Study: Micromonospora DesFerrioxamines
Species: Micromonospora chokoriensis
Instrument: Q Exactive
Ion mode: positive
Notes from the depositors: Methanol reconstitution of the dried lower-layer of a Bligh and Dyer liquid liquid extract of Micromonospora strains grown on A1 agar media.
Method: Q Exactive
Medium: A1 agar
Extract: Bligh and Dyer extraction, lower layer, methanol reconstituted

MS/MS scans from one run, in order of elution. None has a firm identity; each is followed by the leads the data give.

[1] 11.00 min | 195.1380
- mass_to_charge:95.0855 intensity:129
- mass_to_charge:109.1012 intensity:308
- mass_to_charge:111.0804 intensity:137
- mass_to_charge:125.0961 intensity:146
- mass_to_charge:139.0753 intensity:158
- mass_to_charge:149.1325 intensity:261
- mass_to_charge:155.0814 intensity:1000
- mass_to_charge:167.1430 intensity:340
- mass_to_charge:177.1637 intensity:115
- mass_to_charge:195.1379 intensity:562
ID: The ion is C12H19O2+.
Annotated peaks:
- 95.0855 C7H11+
- 109.1012 C8H13+ (loss of C4H6O2)
- 111.0804 C7H11O+ (loss of C5H8O)
- 125.0961 C8H13O+ (loss of C4H6O)
- 139.0753 C8H11O2+ (loss of C4H8)
- 149.1325 C11H17+ (loss of CH2O2)
- 167.1430 C11H19O+ (loss of CO)
- 195.1379 C12H19O2+ precursor

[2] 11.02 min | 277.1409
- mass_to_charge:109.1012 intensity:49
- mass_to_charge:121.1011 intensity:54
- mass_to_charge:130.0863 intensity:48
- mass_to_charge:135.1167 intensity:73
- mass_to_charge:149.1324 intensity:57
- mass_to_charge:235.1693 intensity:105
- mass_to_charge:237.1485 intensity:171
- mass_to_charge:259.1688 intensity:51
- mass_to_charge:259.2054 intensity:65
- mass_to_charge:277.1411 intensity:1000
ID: Fragments with one fitting formula: 149.1324 C11H17+, 135.1167 C10H15+, 130.0863 C6H12NO2+, 121.1011 C9H13+, 109.1012 C8H13+.

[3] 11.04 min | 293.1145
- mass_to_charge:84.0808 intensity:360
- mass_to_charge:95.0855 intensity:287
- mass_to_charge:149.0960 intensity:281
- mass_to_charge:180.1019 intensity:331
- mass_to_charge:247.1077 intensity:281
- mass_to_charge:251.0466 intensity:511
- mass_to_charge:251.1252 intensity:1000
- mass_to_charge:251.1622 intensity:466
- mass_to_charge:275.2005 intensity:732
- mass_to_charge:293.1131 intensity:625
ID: Fragments with one fitting formula: 149.0960 C10H13O+, 95.0855 C7H11+, 84.0808 C5H10N+. Often a marker: 84.0808 (lysine or pipecolate immonium); isomers are possible.

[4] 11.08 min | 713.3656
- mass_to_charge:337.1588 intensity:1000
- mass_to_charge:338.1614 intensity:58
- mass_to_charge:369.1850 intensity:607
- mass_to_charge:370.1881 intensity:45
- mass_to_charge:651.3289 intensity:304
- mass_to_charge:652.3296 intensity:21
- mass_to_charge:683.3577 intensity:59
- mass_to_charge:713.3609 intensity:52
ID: Tentative formulas, best first: C26H57N4O18+ 0.09.

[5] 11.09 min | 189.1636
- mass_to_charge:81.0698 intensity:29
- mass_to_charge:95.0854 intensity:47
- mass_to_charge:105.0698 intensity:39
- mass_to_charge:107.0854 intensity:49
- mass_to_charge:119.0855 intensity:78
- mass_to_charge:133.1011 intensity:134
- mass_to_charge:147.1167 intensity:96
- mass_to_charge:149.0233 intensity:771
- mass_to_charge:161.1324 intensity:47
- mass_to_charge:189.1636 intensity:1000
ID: The ion is C14H21+.

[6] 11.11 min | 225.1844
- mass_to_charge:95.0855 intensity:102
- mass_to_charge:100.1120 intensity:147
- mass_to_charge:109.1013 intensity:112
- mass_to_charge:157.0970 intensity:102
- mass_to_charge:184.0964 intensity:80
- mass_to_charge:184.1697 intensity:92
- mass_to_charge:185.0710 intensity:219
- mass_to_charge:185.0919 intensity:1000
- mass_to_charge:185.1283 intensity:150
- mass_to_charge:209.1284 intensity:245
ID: Fragments with one fitting formula: 109.1013 C8H13+, 95.0855 C7H11+.

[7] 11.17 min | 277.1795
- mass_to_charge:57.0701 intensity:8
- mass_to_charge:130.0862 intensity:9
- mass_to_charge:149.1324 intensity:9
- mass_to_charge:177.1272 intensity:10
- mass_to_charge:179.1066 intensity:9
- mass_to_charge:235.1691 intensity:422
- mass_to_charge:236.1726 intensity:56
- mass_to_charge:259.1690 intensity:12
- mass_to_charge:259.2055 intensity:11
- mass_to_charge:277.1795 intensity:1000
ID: C17H25O3+; most likely C17H24O3 as [M+H]+. No structure assigned.
Annotated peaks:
- 235.1691 C15H23O2+ (loss of C2H2O)
- 277.1795 C17H25O3+ precursor
Structure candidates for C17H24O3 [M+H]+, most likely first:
- (3,6-ditert-butyl-2-formylphenyl) acetate, CC(=O)Oc1c(C(C)(C)C)ccc(C(C)(C)C)c1C=O 9%
- (2,6-ditert-butyl-4-formylphenyl) acetate, CC(=O)Oc1c(C(C)(C)C)cc(C=O)cc1C(C)(C)C 4%
- CC(=O)OC=C1C=C(C(C)(C)C)C(=O)C(C(C)(C)C)=C1 3%
- something else 84%

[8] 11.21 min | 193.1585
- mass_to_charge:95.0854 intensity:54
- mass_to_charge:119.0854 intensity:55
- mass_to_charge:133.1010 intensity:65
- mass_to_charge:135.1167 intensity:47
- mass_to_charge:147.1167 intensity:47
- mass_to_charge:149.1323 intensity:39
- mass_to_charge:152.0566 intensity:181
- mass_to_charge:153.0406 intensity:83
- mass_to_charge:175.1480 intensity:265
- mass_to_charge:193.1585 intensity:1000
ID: C13H21O+; most likely C13H20O as [M+H]+. No structure assigned.
Annotated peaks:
- 95.0854 C7H11+ (loss of C6H10O)
- 119.0854 C9H11+ (loss of C4H10O)
- 133.1010 C10H13+ (loss of C3H8O)
- 135.1167 C10H15+ (loss of C3H6O)
- 147.1167 C11H15+ (loss of C2H6O)
- 149.1323 C11H17+ (loss of C2H4O)
- 175.1480 C13H19+ (loss of H2O)
- 193.1585 C13H21O+ precursor
Structure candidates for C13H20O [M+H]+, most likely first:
- Ionone, CC(=O)C=CC1C(C)=CCCC1(C)C 35%
- trideca-4,7,10-trienal, CCC=CCC=CCC=CCCC=O 15%
- 2,8-dimethyltricyclo[6.2.1.01,5]undecan-7-one, CC1CCC2CC(=O)C3(C)CCC12C3 4%
- something else 46%

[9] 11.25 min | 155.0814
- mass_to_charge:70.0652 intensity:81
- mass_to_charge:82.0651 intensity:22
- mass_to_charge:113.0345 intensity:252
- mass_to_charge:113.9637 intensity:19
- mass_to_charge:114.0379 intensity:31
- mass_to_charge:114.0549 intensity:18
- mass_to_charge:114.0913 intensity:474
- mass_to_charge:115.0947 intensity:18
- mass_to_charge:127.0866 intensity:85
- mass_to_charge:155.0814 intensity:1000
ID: The ion is C7H11N2O2+.

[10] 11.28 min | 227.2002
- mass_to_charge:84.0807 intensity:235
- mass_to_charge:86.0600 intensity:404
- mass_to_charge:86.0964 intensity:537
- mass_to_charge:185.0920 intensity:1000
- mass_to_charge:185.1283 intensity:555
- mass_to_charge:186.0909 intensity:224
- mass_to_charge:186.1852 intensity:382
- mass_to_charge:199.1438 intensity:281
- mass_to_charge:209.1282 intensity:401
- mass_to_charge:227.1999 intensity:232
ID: No annotation.

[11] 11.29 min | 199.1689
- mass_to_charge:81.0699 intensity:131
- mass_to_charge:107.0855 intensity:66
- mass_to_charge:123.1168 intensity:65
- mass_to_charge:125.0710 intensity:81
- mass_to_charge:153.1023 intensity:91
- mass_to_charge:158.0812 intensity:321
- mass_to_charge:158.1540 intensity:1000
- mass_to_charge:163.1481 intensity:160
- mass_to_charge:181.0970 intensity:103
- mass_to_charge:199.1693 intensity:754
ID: Best ion formula, uncertain: C12H23O2+.

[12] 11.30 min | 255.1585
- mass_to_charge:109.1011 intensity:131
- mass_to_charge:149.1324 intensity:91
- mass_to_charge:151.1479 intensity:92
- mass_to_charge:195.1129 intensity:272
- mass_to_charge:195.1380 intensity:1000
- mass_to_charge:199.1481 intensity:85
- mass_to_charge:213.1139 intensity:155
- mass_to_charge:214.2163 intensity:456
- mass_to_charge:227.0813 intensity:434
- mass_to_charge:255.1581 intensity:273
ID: Precursor loses C2H4O2 to 195.1380, C6H10O4 to 109.1011. Fragments with one fitting formula: 151.1479 C11H19+, 149.1324 C11H17+, 109.1011 C8H13+.

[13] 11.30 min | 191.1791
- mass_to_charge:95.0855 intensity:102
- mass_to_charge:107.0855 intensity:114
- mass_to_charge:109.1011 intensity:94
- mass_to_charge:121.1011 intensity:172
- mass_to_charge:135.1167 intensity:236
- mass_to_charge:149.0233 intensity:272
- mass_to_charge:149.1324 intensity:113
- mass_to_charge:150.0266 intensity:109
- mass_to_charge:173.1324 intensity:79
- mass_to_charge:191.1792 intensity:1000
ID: The ion is C14H23+.
Annotated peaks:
- 95.0855 C7H11+ (loss of C7H12)
- 107.0855 C8H11+ (loss of C6H12)
- 109.1011 C8H13+ (loss of C6H10)
- 121.1011 C9H13+ (loss of C5H10)
- 135.1167 C10H15+ (loss of C4H8)
- 149.1324 C11H17+ (loss of C3H6)
- 191.1792 C14H23+ precursor

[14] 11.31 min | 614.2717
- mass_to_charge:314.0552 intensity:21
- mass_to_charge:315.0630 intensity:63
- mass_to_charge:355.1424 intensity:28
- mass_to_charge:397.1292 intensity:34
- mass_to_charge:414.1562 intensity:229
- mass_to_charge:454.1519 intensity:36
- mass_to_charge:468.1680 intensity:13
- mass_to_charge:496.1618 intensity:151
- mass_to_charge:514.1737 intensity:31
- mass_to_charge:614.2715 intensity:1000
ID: No confident match or formula.

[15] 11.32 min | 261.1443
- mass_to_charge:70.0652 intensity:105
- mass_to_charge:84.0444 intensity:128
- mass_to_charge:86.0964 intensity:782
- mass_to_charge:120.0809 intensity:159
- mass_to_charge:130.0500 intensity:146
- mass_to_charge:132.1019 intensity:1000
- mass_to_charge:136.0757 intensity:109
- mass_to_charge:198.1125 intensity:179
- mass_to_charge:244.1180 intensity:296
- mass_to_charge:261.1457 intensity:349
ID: Tentatively 2-[[(4S)-4-amino-4-carboxybutanoyl]amino]hexanoic acid, CCCCC(NC(=O)CCC(N)C(=O)O)C(=O)O or a related isomer (C11H20N2O5, [M+H]+).
Annotated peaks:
- 70.0652 C4H8N+
- 84.0444 C4H6NO+
- 86.0964 C5H12N+
- 120.0809 C8H10N+
- 130.0500 C5H8NO3+
- 132.1019 C6H14NO2+
- 136.0757 C8H10NO+
- 198.1125 C10H16NO3+ (loss of CH5NO2)
- 244.1180 C11H18NO5+ (loss of NH3)
- 261.1457 C11H21N2O5+ precursor
Structure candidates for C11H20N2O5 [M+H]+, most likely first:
- gamma-Glutamylleucine, CC(C)CC(NC(=O)CCC(N)C(=O)O)C(=O)O 30%
- gamma-Glu-Ile, CCC(C)C(NC(=O)CCC(N)C(=O)O)C(=O)O 15%
- 2-[[(4S)-4-amino-4-carboxybutanoyl]amino]hexanoic acid, CCCCC(NC(=O)CCC(N)C(=O)O)C(=O)O 8%
- something else 47%

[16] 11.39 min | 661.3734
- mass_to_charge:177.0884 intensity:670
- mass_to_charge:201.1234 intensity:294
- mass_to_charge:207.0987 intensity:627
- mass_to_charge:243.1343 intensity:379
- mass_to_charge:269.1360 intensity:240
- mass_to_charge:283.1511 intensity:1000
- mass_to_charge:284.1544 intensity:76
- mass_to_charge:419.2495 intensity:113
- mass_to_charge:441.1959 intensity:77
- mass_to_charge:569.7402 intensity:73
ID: Not annotated.

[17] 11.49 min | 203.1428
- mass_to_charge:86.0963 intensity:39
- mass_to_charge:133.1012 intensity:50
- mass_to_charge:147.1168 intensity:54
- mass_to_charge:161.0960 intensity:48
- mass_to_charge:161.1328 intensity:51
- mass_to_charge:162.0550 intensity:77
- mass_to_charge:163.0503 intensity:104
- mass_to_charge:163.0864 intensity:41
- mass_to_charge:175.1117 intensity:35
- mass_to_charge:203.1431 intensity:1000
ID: Precursor loses C2H4 to 175.1117, C2H2O to 161.1328, C3H6 to 161.0960. Fragments with one fitting formula: 161.1328 C12H17+, 147.1168 C11H15+, 133.1012 C10H13+.

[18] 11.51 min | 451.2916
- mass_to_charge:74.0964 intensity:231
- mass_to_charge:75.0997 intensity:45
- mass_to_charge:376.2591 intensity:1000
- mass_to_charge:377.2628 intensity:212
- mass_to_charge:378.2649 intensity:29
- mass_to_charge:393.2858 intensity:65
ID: Tentative formulas, best first: C23H39N4O5+ 0.22. Precursor loses C2H5NO2 to 376.2591. Fragments with one fitting formula: 74.0964 C4H12N+.

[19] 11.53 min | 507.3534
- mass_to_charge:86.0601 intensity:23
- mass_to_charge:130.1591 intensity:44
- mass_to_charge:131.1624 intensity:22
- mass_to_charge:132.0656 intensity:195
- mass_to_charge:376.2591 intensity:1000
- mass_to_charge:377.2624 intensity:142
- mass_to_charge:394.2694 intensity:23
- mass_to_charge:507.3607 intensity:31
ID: Tentative formulas, best first: C27H47N4O5+ 0.20. Fragments with one fitting formula: 132.0656 C5H10NO3+.

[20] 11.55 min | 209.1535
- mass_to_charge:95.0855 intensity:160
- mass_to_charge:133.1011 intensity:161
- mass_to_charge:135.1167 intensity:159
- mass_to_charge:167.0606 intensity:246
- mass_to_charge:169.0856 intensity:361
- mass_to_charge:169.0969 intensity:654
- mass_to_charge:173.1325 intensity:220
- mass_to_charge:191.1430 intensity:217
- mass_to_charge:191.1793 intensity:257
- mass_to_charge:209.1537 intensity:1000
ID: Precursor loses H2O to 191.1430, 2 H2O to 173.1325. Fragments with one fitting formula: 135.1167 C10H15+, 133.1011 C10H13+, 95.0855 C7H11+.

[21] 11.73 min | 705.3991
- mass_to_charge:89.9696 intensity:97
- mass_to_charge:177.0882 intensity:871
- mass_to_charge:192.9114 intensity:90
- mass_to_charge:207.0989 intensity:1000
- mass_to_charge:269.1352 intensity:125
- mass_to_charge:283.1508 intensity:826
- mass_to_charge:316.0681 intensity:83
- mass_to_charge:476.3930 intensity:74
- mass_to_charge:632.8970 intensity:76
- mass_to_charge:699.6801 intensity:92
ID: Unknown.

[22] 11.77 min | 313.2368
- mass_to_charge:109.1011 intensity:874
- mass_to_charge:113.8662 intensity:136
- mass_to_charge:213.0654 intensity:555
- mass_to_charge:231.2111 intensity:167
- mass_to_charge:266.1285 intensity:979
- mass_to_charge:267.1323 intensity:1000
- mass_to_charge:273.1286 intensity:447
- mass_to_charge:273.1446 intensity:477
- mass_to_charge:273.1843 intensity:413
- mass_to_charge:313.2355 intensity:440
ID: Fragments with one fitting formula: 109.1011 C8H13+.

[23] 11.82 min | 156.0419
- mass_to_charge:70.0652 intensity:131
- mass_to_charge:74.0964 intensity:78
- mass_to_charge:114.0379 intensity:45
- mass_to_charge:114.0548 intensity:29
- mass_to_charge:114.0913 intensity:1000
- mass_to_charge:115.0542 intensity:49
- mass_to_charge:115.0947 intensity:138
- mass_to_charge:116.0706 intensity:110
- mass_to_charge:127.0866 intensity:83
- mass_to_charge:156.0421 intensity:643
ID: Unknown.

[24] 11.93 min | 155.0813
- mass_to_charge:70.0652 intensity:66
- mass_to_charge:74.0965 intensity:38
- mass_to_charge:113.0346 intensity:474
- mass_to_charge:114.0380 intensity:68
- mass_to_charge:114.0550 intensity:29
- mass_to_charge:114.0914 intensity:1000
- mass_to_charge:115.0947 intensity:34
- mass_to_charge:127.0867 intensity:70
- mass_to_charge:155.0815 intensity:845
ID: The ion is C7H11N2O2+.

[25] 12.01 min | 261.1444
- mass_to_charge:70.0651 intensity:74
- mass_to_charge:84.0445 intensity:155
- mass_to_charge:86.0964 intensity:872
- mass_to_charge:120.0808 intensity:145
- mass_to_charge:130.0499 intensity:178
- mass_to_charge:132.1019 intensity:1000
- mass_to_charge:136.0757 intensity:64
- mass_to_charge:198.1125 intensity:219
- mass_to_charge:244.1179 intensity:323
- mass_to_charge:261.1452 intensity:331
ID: Tentatively 2-[[(4S)-4-amino-4-carboxybutanoyl]amino]hexanoic acid, CCCCC(NC(=O)CCC(N)C(=O)O)C(=O)O or a related isomer (C11H20N2O5, [M+H]+).
Annotated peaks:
- 70.0651 C4H8N+
- 84.0445 C4H6NO+
- 86.0964 C5H12N+
- 120.0808 C8H10N+
- 130.0499 C5H8NO3+
- 132.1019 C6H14NO2+
- 136.0757 C8H10NO+
- 198.1125 C10H16NO3+ (loss of CH5NO2)
- 244.1179 C11H18NO5+ (loss of NH3)
- 261.1452 C11H21N2O5+ precursor
Structure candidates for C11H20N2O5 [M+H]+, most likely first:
- gamma-Glutamylleucine, CC(C)CC(NC(=O)CCC(N)C(=O)O)C(=O)O 30%
- gamma-Glu-Ile, CCC(C)C(NC(=O)CCC(N)C(=O)O)C(=O)O 15%
- 2-[[(4S)-4-amino-4-carboxybutanoyl]amino]hexanoic acid, CCCCC(NC(=O)CCC(N)C(=O)O)C(=O)O 8%
- something else 47%

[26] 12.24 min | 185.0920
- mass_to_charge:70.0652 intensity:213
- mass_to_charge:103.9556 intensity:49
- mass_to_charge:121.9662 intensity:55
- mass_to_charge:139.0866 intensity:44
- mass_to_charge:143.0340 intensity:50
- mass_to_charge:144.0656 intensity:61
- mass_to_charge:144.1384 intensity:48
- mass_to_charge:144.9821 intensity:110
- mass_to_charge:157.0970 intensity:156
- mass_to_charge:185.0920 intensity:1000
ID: C8H13N2O3+; most likely C8H12N2O3 as [M+H]+. No structure assigned.
Annotated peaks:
- 70.0652 C4H8N+
- 139.0866 C7H11N2O+ (loss of CH2O2)
- 144.0656 C6H10NO3+ (loss of C2H3N)
- 157.0970 C7H13N2O2+ (loss of CO)
- 185.0920 C8H13N2O3+ precursor
Structure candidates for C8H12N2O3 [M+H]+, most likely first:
- O=C1NC(CO)C(=O)N2CCCC12 19%
- something else 81%

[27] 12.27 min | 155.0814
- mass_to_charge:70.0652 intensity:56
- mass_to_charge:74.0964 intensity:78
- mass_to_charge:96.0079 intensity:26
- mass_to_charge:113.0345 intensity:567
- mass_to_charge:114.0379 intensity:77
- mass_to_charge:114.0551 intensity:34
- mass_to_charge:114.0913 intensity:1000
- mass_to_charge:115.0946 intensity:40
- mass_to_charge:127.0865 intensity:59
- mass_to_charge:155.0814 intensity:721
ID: The ion is C7H11N2O2+.

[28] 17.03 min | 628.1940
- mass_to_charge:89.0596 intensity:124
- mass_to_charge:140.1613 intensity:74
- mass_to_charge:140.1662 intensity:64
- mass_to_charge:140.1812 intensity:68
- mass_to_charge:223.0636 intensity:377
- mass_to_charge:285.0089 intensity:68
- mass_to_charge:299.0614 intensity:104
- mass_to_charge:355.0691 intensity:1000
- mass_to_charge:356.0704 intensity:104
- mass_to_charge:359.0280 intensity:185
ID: Reads as siloxane background ion.

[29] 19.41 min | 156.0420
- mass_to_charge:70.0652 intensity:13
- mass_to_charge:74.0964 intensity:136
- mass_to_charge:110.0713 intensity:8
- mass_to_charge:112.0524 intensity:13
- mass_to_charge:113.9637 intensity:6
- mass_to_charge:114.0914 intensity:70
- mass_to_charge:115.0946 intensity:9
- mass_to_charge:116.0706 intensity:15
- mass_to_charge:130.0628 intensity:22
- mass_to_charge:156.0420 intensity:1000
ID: Unknown.

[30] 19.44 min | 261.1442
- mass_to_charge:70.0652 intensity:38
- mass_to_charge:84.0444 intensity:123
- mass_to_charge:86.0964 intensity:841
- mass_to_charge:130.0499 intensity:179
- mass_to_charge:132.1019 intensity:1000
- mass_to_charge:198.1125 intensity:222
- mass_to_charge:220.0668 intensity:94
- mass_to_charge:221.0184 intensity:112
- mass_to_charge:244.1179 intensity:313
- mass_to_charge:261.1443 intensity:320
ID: Tentatively 2-[[(4S)-4-amino-4-carboxybutanoyl]amino]hexanoic acid, CCCCC(NC(=O)CCC(N)C(=O)O)C(=O)O or a related isomer (C11H20N2O5, [M+H]+).
Annotated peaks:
- 84.0444 C4H6NO+
- 86.0964 C5H12N+
- 130.0499 C5H8NO3+
- 132.1019 C6H14NO2+
- 198.1125 C10H16NO3+ (loss of CH5NO2)
- 244.1179 C11H18NO5+ (loss of NH3)
- 261.1443 C11H21N2O5+ precursor
Structure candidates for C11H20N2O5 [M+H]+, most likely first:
- gamma-Glutamylleucine, CC(C)CC(NC(=O)CCC(N)C(=O)O)C(=O)O 30%
- gamma-Glu-Ile, CCC(C)C(NC(=O)CCC(N)C(=O)O)C(=O)O 15%
- 2-[[(4S)-4-amino-4-carboxybutanoyl]amino]hexanoic acid, CCCCC(NC(=O)CCC(N)C(=O)O)C(=O)O 8%
- something else 47%
